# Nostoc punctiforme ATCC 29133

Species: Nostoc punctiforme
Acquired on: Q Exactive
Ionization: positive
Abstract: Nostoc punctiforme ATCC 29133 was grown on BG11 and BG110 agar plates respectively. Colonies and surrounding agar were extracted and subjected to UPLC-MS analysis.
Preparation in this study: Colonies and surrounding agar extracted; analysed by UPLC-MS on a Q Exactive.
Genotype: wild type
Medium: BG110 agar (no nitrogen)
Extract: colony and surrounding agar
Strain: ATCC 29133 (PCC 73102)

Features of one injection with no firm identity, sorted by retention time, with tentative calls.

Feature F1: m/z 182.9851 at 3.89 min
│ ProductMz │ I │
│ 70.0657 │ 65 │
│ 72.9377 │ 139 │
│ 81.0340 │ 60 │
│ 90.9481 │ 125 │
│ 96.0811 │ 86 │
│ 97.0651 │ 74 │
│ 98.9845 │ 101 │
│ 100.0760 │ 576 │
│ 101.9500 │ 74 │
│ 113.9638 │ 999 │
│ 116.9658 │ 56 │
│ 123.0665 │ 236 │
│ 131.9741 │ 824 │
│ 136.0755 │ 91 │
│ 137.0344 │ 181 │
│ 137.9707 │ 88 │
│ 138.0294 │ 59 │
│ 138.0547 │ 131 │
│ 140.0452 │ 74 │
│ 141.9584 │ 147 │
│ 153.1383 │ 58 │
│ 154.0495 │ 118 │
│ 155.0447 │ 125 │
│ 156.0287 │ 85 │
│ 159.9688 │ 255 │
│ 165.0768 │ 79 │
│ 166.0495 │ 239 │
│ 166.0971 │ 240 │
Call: Reads as inorganic or metal-containing ion. A better scan would help confirm this.

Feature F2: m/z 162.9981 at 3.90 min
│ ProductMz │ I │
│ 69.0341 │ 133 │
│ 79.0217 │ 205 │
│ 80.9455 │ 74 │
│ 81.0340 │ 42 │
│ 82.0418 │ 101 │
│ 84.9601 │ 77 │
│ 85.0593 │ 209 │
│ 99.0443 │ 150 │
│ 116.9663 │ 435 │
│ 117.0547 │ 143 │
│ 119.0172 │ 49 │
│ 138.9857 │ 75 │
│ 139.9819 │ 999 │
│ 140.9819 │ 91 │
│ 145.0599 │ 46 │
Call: Reads as inorganic or metal-containing ion. A better scan would help confirm this.

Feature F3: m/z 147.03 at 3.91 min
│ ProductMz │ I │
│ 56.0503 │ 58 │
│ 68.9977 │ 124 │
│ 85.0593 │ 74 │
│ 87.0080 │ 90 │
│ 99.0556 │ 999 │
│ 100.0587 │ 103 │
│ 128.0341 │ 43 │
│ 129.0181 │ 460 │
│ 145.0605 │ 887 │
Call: Small ions: 87.0080 C3H3O3+. No confident formula. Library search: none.

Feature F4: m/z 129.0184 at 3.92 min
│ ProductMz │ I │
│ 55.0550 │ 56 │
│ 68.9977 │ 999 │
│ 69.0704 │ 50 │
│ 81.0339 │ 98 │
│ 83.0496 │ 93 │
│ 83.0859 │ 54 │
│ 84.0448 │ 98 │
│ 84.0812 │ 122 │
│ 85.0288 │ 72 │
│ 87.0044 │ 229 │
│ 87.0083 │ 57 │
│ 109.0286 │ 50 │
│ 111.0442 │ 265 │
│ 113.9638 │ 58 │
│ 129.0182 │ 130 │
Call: Small ions: 87.0083 C3H3O3+, 85.0288 C4H5O2+, 81.0339 C5H5O+. No confident formula. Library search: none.

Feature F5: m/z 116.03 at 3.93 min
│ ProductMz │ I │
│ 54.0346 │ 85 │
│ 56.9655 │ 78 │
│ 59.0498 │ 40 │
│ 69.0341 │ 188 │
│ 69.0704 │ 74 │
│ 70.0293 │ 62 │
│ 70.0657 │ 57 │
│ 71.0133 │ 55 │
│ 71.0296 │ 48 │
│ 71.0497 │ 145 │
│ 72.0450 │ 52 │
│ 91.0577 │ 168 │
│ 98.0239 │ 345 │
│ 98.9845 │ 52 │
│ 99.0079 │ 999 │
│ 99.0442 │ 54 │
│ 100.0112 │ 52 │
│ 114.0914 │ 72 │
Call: Small ions: 71.0497 C4H7O+, 69.0341 C4H5O+, 54.0346 C3H4N+. No confident formula. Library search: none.

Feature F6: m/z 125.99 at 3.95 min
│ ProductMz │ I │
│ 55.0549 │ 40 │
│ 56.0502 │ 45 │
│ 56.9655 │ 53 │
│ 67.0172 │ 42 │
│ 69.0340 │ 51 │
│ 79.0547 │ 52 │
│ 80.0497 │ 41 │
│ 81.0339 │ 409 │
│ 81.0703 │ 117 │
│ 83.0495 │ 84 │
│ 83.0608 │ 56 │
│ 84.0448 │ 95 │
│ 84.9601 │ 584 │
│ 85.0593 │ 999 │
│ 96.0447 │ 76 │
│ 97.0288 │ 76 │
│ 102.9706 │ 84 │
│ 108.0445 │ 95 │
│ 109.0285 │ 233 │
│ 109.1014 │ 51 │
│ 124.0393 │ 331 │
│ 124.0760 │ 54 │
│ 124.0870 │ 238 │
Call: No confident formula. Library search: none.

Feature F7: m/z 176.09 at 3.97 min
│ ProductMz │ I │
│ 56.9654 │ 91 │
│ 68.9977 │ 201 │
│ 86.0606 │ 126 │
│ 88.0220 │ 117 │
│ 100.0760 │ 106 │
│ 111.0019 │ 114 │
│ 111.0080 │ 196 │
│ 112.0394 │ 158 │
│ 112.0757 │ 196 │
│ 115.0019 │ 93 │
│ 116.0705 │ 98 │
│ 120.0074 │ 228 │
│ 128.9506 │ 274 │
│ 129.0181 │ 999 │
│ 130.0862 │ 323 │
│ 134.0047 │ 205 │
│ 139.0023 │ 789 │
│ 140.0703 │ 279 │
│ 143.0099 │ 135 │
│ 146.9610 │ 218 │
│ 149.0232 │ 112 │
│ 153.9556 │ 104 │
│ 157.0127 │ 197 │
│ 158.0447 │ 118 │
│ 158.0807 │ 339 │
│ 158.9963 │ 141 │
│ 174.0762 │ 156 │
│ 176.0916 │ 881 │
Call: Small ions: 116.0705 C5H10NO2+, 112.0757 C6H10NO+. No confident formula. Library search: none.

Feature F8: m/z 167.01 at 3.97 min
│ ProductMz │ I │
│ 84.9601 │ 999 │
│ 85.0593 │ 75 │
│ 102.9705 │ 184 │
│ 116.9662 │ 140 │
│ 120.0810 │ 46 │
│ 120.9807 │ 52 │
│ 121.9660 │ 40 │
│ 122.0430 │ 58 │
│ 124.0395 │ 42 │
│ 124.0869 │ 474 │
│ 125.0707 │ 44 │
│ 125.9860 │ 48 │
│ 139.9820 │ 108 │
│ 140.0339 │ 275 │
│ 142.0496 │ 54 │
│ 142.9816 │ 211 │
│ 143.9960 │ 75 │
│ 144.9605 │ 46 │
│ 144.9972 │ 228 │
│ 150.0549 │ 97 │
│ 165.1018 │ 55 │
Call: No confident formula. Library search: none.

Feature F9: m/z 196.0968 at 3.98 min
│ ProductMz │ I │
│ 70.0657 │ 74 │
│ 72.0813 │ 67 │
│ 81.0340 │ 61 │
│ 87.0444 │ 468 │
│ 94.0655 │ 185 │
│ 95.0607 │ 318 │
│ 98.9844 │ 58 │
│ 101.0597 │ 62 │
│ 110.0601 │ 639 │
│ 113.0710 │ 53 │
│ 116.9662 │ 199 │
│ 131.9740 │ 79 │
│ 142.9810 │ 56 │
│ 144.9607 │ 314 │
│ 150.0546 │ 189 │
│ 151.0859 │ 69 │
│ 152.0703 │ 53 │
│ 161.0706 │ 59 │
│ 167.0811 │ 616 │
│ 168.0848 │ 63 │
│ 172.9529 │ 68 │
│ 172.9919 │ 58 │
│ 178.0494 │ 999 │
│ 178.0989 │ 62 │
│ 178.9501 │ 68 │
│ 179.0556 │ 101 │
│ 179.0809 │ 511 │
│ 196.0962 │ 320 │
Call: Small ions: 110.0601 C6H8NO+, 101.0597 C5H9O2+, 94.0655 C6H8N+, 87.0444 C4H7O2+, 81.0340 C5H5O+, 72.0813 C4H10N+, 70.0657 C4H8N+. No confident formula. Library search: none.

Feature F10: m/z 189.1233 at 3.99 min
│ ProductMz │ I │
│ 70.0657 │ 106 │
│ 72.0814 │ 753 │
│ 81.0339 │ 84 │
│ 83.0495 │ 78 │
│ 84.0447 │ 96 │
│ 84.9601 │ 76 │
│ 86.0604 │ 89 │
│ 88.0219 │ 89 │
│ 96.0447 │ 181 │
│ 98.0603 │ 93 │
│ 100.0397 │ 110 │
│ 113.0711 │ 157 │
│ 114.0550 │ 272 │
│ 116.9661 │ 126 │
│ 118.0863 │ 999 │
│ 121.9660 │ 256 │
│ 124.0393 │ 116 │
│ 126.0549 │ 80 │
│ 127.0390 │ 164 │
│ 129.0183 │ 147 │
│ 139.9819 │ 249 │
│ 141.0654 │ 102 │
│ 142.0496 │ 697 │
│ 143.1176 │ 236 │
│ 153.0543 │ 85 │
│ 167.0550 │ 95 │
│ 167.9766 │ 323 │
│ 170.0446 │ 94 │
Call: Small ions: 118.0863 C5H12NO2+, 114.0550 C5H8NO2+, 113.0711 C5H9N2O+, 100.0397 C4H6NO2+, 98.0603 C5H8NO+, 84.0447 C4H6NO+, 72.0814 C4H10N+, 70.0657 C4H8N+. No confident formula. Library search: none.

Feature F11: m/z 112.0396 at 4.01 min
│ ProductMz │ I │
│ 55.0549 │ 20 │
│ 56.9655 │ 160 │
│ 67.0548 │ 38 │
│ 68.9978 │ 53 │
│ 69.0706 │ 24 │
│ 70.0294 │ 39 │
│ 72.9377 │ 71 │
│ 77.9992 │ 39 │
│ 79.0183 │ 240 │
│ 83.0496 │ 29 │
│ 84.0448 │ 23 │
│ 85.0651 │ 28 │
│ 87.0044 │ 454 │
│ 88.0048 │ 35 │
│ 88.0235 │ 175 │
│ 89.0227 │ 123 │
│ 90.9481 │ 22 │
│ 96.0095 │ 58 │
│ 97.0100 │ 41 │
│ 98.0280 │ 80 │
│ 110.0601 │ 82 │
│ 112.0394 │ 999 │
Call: Small ions: 84.0448 C4H6NO+, 79.0183 C5H3O+, 70.0294 C3H4NO+. No confident formula. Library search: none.

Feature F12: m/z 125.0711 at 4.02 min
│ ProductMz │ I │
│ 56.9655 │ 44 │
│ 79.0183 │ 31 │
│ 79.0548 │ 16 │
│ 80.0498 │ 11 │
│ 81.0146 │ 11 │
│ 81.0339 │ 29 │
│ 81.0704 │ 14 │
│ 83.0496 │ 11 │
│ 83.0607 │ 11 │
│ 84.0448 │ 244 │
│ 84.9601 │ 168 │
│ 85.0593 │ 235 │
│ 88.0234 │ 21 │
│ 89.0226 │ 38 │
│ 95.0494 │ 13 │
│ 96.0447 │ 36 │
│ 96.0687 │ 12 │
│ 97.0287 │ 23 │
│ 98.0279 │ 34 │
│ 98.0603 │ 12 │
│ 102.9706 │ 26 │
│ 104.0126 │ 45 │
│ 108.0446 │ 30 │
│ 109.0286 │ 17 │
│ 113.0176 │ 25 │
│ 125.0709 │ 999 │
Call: Small ions: 108.0446 C6H6NO+, 96.0447 C5H6NO+, 95.0494 C6H7O+, 84.0448 C4H6NO+, 81.0704 C6H9+, 81.0339 C5H5O+, 79.0548 C6H7+, 79.0183 C5H3O+. No confident formula. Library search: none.

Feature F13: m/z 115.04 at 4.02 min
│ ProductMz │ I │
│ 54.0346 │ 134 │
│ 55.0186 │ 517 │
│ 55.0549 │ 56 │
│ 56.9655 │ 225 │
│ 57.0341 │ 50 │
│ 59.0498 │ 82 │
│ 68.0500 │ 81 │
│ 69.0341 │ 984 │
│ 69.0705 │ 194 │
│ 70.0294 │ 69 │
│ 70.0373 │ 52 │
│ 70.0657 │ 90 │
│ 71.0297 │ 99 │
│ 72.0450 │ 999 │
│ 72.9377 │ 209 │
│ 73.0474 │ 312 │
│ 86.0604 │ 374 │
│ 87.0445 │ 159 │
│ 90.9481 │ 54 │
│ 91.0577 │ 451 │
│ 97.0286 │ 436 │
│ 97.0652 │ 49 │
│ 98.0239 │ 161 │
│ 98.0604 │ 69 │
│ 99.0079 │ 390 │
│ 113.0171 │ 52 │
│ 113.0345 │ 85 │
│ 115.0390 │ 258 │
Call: Small ions: 99.0079 C4H3O3+, 97.0286 C5H5O2+, 87.0445 C4H7O2+, 70.0294 C3H4NO+, 69.0341 C4H5O+, 59.0498 C3H7O+, 55.0186 C3H3O+, 54.0346 C3H4N+. No confident formula. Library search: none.

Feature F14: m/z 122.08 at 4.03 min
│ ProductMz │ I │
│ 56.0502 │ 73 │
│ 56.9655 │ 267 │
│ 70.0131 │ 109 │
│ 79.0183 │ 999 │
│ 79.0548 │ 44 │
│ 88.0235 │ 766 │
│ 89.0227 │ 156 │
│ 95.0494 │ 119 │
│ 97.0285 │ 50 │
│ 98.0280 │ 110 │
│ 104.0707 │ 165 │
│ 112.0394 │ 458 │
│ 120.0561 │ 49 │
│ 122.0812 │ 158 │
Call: Small ions: 104.0707 C4H10NO2+. No confident formula. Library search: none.

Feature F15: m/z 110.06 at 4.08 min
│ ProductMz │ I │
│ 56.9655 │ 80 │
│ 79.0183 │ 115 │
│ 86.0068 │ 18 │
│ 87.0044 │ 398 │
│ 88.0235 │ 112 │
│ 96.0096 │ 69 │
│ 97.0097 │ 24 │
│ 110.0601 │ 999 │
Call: Small ions: 79.0183 C5H3O+. No confident formula. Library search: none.

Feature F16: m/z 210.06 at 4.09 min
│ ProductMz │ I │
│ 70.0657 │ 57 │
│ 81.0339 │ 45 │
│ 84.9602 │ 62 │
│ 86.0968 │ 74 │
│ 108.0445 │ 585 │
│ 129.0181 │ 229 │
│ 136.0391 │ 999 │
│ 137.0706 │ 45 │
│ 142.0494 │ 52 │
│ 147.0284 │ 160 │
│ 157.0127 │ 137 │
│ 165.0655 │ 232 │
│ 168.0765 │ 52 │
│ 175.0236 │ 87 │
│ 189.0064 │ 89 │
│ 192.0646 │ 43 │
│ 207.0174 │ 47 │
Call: Small ions: 108.0445 C6H6NO+, 70.0657 C4H8N+. No confident formula. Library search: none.

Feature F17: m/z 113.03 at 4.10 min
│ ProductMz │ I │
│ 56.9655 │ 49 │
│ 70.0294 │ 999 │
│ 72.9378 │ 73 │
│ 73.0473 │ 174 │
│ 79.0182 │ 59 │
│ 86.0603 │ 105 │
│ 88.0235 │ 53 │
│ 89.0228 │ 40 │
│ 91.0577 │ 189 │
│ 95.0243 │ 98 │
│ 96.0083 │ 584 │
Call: No confident formula. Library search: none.

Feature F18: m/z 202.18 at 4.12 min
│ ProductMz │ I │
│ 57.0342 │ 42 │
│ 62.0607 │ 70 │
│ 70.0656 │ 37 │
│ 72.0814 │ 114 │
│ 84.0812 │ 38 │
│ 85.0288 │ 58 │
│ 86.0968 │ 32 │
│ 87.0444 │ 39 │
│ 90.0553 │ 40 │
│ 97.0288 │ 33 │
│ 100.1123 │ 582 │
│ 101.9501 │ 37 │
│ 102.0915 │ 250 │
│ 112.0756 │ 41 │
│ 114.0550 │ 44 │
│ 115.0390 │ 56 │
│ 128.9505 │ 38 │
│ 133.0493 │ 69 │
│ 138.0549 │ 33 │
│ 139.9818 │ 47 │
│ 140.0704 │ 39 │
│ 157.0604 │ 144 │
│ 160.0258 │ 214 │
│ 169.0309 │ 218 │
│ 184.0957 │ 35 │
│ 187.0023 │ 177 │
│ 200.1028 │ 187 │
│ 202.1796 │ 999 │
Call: Small ions: 102.0915 C5H12NO+, 100.1123 C6H14N+, 90.0553 C3H8NO2+, 87.0444 C4H7O2+, 84.0812 C5H10N+, 72.0814 C4H10N+, 62.0607 C2H8NO+, 57.0342 C3H5O+. No confident formula. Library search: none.

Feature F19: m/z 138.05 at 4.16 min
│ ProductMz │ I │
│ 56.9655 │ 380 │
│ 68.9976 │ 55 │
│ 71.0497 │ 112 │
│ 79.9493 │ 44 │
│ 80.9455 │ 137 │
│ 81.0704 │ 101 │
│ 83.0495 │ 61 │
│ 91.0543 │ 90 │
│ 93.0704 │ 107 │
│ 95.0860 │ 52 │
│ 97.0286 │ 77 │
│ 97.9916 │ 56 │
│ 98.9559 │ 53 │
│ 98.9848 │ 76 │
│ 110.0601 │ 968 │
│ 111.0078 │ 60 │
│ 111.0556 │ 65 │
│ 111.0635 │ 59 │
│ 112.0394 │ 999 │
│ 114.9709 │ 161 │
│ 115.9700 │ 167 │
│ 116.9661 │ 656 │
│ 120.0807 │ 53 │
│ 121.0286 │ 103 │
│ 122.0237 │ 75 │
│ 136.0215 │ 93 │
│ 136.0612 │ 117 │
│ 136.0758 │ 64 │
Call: Small ions: 93.0704 C7H9+, 91.0543 C7H7+. No confident formula. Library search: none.
